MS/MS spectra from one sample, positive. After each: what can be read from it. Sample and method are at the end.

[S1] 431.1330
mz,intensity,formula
167.0706,4,C9H11O3+
269.0813,100,C16H13O4+ (C6H10O5 lost)
270.0856,16,
271.0605,13,C15H11O5+ (C7H12O4 lost)
313.0684,3,
383.1719,3,
429.1642,4,
ID: Ion formula probably C22H23O9+. (p = 0.84). tR 4.3 min.
Ranked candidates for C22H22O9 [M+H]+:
- COc1ccc2c(=O)c(-c3ccc(OC4OC(CO)C(O)C(O)C4O)cc3)coc2c1: 6%
- COc1ccc(-c2cc(=O)oc3cc(OC4OC(CO)C(O)C(O)C4O)ccc23)cc1: 5%
- Ononin, COc1ccc(-c2coc3cc(OC4OC(CO)C(O)C(O)C4O)ccc3c2=O)cc1: 4%
- Cc1ccc(-c2cc(=O)c3c(O)cc(OC4OC(CO)C(O)C(O)C4O)cc3o2)cc1: 4%
- none of these: 81%

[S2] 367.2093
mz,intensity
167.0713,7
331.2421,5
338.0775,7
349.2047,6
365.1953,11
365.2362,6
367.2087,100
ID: Ion formula probably C18H32NaO6+. tR 4.3 min.

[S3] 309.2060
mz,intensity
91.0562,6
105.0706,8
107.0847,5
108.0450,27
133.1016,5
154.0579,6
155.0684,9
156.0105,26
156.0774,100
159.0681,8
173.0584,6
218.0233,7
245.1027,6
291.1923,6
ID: Ion formula probably C18H29O4+. This spectrum alone may not be enough to confirm it. tR 4.3 min.

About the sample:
Source given for the study: food metagenome
Instrument: maXis
Extract: ethanol
Material: Grain_mixtures_zoo_foods_other_plant
Method: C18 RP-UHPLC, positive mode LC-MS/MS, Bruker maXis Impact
Food description: Mazuri Cu wire pellet 790 ppm
Project: GFOP - Food - Plate22 grain complex
